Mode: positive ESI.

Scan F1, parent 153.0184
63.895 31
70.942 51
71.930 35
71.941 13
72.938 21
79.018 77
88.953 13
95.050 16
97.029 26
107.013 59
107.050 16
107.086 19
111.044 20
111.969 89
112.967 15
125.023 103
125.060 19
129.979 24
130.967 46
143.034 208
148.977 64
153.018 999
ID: Small ions: 125.023 C6H5O3+, 97.029 C5H5O2+, 79.018 C5H3O+. No confident formula. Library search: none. RT 2.7 min.

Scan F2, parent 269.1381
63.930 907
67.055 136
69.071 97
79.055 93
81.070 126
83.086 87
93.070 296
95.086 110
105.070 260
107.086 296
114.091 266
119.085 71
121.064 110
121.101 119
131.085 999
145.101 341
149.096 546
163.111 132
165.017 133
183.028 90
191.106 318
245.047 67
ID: Small ions: 149.096 C10H13O+, 145.101 C11H13+, 131.085 C10H11+, 119.085 C9H11+, 114.091 C6H12NO+, 107.086 C8H11+, 105.070 C8H9+, 95.086 C7H11+, 93.070 C7H9+, 83.086 C6H11+, 81.070 C6H9+, 79.055 C6H7+, 69.071 C5H9+, 67.055 C5H7+. No confident formula. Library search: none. RT 2.8 min.

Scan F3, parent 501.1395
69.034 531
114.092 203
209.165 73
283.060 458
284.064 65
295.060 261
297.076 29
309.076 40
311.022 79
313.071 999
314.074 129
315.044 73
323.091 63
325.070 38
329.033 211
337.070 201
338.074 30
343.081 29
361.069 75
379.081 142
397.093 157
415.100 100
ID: Small ions: 114.092 C6H12NO+, 69.034 C4H5O+. No confident formula. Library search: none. RT 2.9 min.

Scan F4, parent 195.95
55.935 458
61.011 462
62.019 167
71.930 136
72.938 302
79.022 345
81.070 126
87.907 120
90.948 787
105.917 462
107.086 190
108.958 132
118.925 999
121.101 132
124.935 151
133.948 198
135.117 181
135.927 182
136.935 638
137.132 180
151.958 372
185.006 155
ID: Likely inorganic or metal-containing ion. Confidence 0.80. RT 2.8 min.

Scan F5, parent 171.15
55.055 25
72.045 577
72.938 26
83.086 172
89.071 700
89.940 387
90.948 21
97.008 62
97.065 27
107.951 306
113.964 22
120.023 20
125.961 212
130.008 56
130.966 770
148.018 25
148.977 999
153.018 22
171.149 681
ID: Small ions: 89.071 C3H9N2O+, 83.086 C6H11+, 72.045 C3H6NO+. No confident formula. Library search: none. RT 3.0 min.

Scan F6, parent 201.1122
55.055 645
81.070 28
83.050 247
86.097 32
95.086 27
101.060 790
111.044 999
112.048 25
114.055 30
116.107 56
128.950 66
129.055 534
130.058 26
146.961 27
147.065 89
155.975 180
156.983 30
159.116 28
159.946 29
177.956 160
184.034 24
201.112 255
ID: Possibly a dimer of the ion at 101.060. Small ions: 129.055 C6H9O3+, 111.044 C6H7O2+, 101.060 C5H9O2+, 83.050 C5H7O+, 55.055 C4H7+. No confident formula. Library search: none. RT 2.9 min.

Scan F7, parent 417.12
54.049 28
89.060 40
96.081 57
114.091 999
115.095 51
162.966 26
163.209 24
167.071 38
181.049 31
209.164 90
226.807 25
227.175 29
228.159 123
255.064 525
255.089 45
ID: Small ions: 114.091 C6H12NO+, 96.081 C6H10N+. No confident formula. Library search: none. RT 2.8 min.

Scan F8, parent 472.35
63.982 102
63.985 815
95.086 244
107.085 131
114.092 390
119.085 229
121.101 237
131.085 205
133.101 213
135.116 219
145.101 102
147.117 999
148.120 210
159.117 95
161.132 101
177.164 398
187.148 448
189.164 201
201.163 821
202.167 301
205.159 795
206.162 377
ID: C30H47O4+; most likely C30H46O4 as [M+H]+. No structure assigned. Class: Prenol lipids. The selected precursor is its M+1 isotope peak. Confidence 0.80. RT 2.8 min.

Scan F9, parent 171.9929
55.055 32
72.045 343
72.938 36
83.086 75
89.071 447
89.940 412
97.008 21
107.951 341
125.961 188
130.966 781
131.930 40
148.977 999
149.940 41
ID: Likely inorganic or metal-containing ion. Confidence 0.80. RT 2.6 min.

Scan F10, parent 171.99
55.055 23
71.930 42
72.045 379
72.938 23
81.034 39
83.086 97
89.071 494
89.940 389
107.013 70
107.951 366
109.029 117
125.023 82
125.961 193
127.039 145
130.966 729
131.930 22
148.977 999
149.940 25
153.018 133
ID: Likely inorganic or metal-containing ion. Confidence 0.80. RT 2.7 min.

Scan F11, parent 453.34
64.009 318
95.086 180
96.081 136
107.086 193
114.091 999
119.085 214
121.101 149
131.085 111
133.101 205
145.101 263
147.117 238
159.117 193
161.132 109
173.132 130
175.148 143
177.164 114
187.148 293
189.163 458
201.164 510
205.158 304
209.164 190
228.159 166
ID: Small ions: 173.132 C13H17+, 161.132 C12H17+, 159.117 C12H15+, 147.117 C11H15+, 145.101 C11H13+, 131.085 C10H11+, 119.085 C9H11+, 114.091 C6H12NO+, 107.086 C8H11+, 96.081 C6H10N+, 95.086 C7H11+. No confident formula. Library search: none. RT 2.8 min.

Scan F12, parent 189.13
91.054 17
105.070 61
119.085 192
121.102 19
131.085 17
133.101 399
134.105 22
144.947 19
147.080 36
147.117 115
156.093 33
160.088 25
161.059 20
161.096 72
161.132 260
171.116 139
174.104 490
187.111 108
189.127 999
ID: No confident formula. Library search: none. RT 2.9 min.

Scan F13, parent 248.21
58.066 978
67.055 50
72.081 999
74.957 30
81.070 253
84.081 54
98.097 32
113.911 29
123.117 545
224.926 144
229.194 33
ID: Small ions: 123.117 C9H15+, 84.081 C5H10N+, 81.070 C6H9+, 72.081 C4H10N+, 58.066 C3H8N+. No confident formula. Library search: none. RT 2.8 min.

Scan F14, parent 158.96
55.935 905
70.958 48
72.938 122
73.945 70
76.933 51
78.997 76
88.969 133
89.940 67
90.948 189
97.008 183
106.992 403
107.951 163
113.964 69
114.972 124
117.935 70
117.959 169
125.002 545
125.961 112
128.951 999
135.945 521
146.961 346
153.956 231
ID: Likely inorganic or metal-containing ion. Confidence 0.80. RT 3.0 min.

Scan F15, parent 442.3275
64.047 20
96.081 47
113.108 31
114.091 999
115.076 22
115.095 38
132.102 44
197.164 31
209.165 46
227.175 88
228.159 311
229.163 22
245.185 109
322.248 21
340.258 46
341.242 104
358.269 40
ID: Small ions: 114.091 C6H12NO+. No confident formula. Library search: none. RT 2.7 min.

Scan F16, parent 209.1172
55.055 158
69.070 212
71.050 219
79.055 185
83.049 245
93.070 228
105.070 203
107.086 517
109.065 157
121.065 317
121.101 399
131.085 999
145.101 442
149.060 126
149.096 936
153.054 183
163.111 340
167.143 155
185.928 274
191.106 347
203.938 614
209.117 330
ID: Small ions: 145.101 C11H13+, 131.085 C10H11+, 121.065 C8H9O+, 107.086 C8H11+, 105.070 C8H9+, 93.070 C7H9+, 83.049 C5H7O+, 79.055 C6H7+, 71.050 C4H7O+, 69.070 C5H9+, 55.055 C4H7+. No confident formula. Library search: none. RT 2.8 min.

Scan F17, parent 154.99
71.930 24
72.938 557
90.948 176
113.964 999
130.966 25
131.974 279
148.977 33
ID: Likely inorganic or metal-containing ion. Confidence 0.80. RT 2.7 min.

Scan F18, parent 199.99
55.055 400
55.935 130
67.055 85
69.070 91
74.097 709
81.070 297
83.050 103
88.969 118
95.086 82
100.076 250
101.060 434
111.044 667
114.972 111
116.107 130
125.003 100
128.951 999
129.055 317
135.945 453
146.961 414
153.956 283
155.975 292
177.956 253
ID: Likely iron adduct ion: FeC4H13O3Cl+. Confidence 0.94. RT 3.0 min.

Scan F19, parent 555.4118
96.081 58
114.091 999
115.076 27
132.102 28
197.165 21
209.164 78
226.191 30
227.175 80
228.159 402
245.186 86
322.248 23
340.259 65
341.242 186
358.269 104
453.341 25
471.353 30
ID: Small ions: 114.091 C6H12NO+, 96.081 C6H10N+. No confident formula. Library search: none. RT 2.8 min.

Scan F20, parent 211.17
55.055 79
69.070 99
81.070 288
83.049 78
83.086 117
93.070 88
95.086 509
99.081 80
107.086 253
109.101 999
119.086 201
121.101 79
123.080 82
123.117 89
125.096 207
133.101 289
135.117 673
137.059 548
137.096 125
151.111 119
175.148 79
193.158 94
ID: Small ions: 137.096 C9H13O+, 125.096 C8H13O+, 123.117 C9H15+, 109.101 C8H13+, 107.086 C8H11+, 99.081 C6H11O+, 95.086 C7H11+, 93.070 C7H9+, 83.086 C6H11+, 83.049 C5H7O+, 81.070 C6H9+, 69.070 C5H9+, 55.055 C4H7+. No confident formula. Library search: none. RT 3.0 min.

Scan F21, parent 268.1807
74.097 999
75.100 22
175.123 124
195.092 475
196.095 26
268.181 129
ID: Small ions: 74.097 C4H12N+. No confident formula. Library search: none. RT 2.9 min.

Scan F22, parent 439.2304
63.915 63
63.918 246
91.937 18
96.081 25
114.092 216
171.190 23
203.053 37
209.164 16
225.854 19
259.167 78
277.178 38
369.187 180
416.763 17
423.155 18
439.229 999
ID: Small ions: 114.092 C6H12NO+, 96.081 C6H10N+. No confident formula. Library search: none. RT 2.8 min.

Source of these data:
Species: Euphorbiaceae
Acquired on: Q-Exactive Plus
Preparation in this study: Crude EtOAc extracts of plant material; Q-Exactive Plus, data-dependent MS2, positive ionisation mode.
Run details: setting: New Caledonia; method: Q-Exactive Plus, ddMS2, positive mode; material: plant crude extract; extract: ethyl acetate
Title: New Caledonian Euphorbiaceae part1
